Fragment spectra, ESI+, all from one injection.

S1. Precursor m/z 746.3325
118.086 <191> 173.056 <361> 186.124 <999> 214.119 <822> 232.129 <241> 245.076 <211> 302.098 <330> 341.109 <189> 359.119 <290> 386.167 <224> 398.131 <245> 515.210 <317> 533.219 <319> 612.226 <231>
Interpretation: Small ions: 118.086 C5H12NO2+. Formula: undetermined. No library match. It comes off at 1.6 min.

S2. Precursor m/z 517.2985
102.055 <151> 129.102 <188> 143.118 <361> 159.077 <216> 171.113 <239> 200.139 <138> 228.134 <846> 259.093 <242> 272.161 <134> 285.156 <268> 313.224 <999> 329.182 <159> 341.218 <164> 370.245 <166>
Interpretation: Tentative composition C22H41N6O8+. Confidence 0.81. It comes off at 2.1 min.
Annotated peaks: 102.055 C4H8NO2+ | 129.102 C6H13N2O+ | 143.118 C7H15N2O+ | 159.077 C6H11N2O3+ | 171.113 C8H15N2O2+ | 200.139 C9H18N3O2+ | 228.134 C10H18N3O3+ | 272.161 C12H22N3O4+ | 313.224 C15H29N4O3+ | 329.182 C14H25N4O5+ loss of C8H16N2O3

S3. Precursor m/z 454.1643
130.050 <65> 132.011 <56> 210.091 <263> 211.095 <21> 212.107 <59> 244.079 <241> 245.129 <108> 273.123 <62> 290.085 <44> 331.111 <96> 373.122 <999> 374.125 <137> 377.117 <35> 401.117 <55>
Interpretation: Candidate ion formulas, none certain: C20H28N3O7S+ (score 0.54, explains 100%). Top candidate: [M+H]+ of C20H27N3O7S. If C20H28N3O7S+: fragments: 401.117 C20H21N2O5S+, 373.122 C19H21N2O4S+, 331.111 C17H19N2O3S+, 290.085 C15H16NO3S+, 273.123 C15H17N2O3+, 245.129 C14H17N2O2+, 244.079 C14H14NOS+, 132.011 C4H6NO2S+, 130.050 C5H8NO3+. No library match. It comes off at 2.4 min.

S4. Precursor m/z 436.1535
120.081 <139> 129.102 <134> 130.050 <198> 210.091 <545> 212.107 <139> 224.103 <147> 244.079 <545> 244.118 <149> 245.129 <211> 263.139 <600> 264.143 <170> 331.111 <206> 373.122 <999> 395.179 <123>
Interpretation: Tentative composition C20H26N3O6S+. This ion alone may not settle the call. Confidence 0.87. It comes off at 2.4 min.
Annotated peaks: 129.102 C6H13N2O+ | 130.050 C5H8NO3+ | 224.103 C10H14N3O3+ | 244.079 C14H14NOS+ loss of C6H12N2O5 | 244.118 C11H18NO5+ loss of C9H8N2OS | 245.129 C14H17N2O2+ loss of C6H9NO4S | 263.139 C14H19N2O3+ loss of C6H7NO3S | 331.111 C17H19N2O3S+ loss of C3H7NO3 | 373.122 C19H21N2O4S+ loss of CH5NO2

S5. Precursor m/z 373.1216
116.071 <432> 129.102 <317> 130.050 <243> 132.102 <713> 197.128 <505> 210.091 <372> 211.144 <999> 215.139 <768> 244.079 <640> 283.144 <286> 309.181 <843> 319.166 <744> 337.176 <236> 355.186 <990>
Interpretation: Mass differences fit C5H7NO3 to 244.079. Small ions: 132.102 C6H14NO2+, 130.050 C5H8NO3+, 116.071 C5H10NO2+. Formula: undetermined. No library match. It comes off at 2.4 min.

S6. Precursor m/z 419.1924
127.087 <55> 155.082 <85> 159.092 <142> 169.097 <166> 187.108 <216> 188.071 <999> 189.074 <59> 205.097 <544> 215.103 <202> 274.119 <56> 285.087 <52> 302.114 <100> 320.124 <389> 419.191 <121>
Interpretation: Tentatively CC(C)C(N)C(=O)NC(CC(=O)O)C(=O)NC(Cc1c[nH]c2ccccc12)C(=O)O or a related isomer (C20H26N4O6, [M+H]+). Likely class: Polypeptides. Confidence 0.52. It comes off at 2.6 min.
Annotated peaks: 127.087 C6H11N2O+ | 155.082 C7H11N2O2+ | 159.092 C10H11N2+ | 169.097 C8H13N2O2+ | 187.108 C8H15N2O3+ | 188.071 C11H10NO2+ | 205.097 C11H13N2O2+ | 215.103 C9H15N2O4+ | 274.119 C14H16N3O3+ loss of C6H11NO3 | 285.087 C15H13N2O4+ loss of C5H14N2O2 | 302.114 C15H16N3O4+ loss of C5H11NO2 | 320.124 C15H18N3O5+ loss of C5H9NO | 419.191 C20H27N4O6+ (precursor)
Candidates for C20H26N4O6 [M+H]+, with the chance of each: 0.42 CC(C)C(N)C(=O)NC(CC(=O)O)C(=O)NC(Cc1c[nH]c2ccccc12)C(=O)O | 0.58 other

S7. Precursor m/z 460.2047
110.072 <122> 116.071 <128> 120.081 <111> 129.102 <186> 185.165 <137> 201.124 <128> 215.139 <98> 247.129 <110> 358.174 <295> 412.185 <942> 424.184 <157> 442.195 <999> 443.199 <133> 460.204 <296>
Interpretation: Tentative composition C21H31N3NaO7+. This ion alone may not settle the call. Confidence 0.75. It comes off at 2.7 min.
Annotated peaks: 110.072 C5H8N3+ | 116.071 C5H10NO2+ | 129.102 C6H13N2O+ | 185.165 C10H21N2O+ | 201.124 C9H17N2O3+ | 215.139 C10H19N2O3+ | 247.129 C10H19N2O5+ | 358.174 C17H25N3NaO4+ loss of C4H6O3 | 412.185 C20H27N3NaO5+ loss of CH4O2 | 442.195 C21H29N3NaO6+ loss of H2O | 460.204 C21H31N3NaO7+ (precursor)

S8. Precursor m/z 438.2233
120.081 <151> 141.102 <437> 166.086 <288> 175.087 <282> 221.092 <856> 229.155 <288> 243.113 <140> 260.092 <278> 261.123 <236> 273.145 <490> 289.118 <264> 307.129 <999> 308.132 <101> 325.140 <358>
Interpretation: Tentative composition C21H32N3O7+. Confidence 0.83. It comes off at 2.7 min.
Annotated peaks: 141.102 C7H13N2O+ | 166.086 C9H12NO2+ | 175.087 C10H11N2O+ | 221.092 C11H13N2O3+ | 229.155 C11H21N2O3+ | 243.113 C14H15N2O2+ loss of C7H17NO5 | 260.092 C14H14NO4+ loss of C7H18N2O3 | 261.123 C14H17N2O3+ loss of C7H15NO4 | 273.145 C12H21N2O5+ loss of C9H11NO2 | 289.118 C15H17N2O4+ loss of C6H15NO3 | 307.129 C15H19N2O5+ loss of C6H13NO2 | 325.140 C15H21N2O6+ loss of C6H11NO

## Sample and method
Species: Streptomyces sp.
MS platform: Q Exactive
Material: culture extract
Time: 14 days
Method: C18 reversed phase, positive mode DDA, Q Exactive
Medium: ISP-2 agar
Extract: methanol
Data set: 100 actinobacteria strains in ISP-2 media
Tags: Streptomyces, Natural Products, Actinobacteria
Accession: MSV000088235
